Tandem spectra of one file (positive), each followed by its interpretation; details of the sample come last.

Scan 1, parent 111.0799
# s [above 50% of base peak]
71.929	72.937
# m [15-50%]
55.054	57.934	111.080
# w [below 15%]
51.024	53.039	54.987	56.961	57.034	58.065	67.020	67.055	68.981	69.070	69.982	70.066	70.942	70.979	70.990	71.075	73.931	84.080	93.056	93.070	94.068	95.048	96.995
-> Likely formula C7H10O ([M+H]+, ion C7H11O+). Some main peaks are unassigned, so the spectrum may be mixed. Observed at 18.3 min.

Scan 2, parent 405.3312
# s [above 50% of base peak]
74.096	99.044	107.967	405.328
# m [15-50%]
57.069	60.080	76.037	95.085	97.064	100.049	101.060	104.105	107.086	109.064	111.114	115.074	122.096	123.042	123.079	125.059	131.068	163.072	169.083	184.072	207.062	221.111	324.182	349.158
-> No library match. Formula: undetermined. Small ions: 122.096 C8H12N+, 107.086 C8H11+, 95.085 C7H11+, 74.096 C4H12N+, 60.080 C3H10N+, 57.069 C4H9+. Observed at 18.0 min.

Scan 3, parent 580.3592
# s [above 50% of base peak]
104.106 [C5H14NO+]
# m [15-50%]
184.074 [C5H15NO4P+]
# w [below 15%]
55.054	60.082	74.097 [C4H12N+]	86.096 [C5H12N+]	97.065	105.110	109.099	111.119	123.042	123.116	165.089	185.076	195.101	197.077	197.136	255.115	262.081	296.058	333.273	431.186	475.223	478.260	487.374	519.329	534.280	580.354 [C28H55NO9P+ precursor]
-> Ion formula probably C28H55NO9P+. Likely class: Glycerophospholipids. (p = 0.82). Observed at 17.7 min.

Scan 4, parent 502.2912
# s [above 50% of base peak]
459.248 [C21H41NaO7P+ loss of C2H5N]
# m [15-50%]
460.248
# w [below 15%]
57.069 [C4H9+]	72.051	81.030	99.040	99.078	99.117 [C7H15+]	104.105	109.096	120.966	123.116 [C9H15+]	133.086 [C6H13O3+]	137.130	187.097 [C9H15O4+]	217.139	253.136	265.142	275.261	331.222	340.286 [C20H38NO3+ loss of C3H8NaO4P]	415.336	429.364	441.240 [C21H39NaO6P+ loss of C2H7NO]	442.243	443.247	443.266	502.286 [C23H46NNaO7P+ precursor]
-> Probably LPE 18:1, C23H46NO7P, as [M+Na]+. (p = 0.75). Observed at 17.7 min.

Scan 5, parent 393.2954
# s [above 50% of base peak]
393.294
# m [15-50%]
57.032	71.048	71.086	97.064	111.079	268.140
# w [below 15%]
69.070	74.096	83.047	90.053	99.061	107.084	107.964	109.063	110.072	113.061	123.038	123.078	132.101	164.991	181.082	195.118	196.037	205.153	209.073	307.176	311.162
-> Ion formula probably C22H42NaO4+. Another ion of the same compound would help confirm this. Observed at 17.9 min.

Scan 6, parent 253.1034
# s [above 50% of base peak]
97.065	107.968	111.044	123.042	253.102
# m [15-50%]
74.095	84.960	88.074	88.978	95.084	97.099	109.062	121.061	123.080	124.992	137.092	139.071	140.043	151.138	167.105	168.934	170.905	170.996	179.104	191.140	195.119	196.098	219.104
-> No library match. Formula: undetermined. Precursor loses C2H2O3 to 179.104, C5H8O4 to 121.061. Small ions: 88.074 C4H10NO+, 74.095 C4H12N+. Observed at 18.2 min.

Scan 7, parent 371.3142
# s [above 50% of base peak]
74.096	129.054 [C6H9O3+]
# m [15-50%]
57.032	57.069 [C4H9+]	71.085 [C5H11+]	73.046	101.059 [C5H9O2+]	109.098	111.042	123.041	139.074	181.084
# w [below 15%]
69.067	81.071 [C6H9+]	83.085 [C6H11+]	93.070 [C7H9+]	99.046	109.065 [C7H9O+]	113.060 [C6H9O2+]	121.100 [C9H13+]	123.115	129.091 [C7H13O2+]	130.056	133.100 [C10H13+]	147.065 [C6H11O4+]	169.089	184.075	225.140
-> Ion formula probably C22H43O4+. (p = 0.83). Observed at 17.9 min.

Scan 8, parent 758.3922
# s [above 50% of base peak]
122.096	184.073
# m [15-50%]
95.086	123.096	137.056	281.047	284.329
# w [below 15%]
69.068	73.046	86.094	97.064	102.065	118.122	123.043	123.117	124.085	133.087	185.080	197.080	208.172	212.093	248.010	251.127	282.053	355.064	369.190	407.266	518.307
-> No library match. Ranked ion formulas (unconfirmed): C33H56N7O13+ 0.13. Small ions: 133.087 C6H13O3+, 123.117 C9H15+, 122.096 C8H12N+, 118.122 C6H16NO+, 102.065 C3H8N3O+, 95.086 C7H11+. Observed at 17.6 min.

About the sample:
Study organism: Homo sapiens
Acquired on: 6545 Q-TOF LC/MS
Title: Metabolomics Workbench ST001610 - GNPS Control (DMSO 0.1%; v/v) and 10 uM DRB18 treated A549 lung cancer cells in vitro for 48 hours
Keywords: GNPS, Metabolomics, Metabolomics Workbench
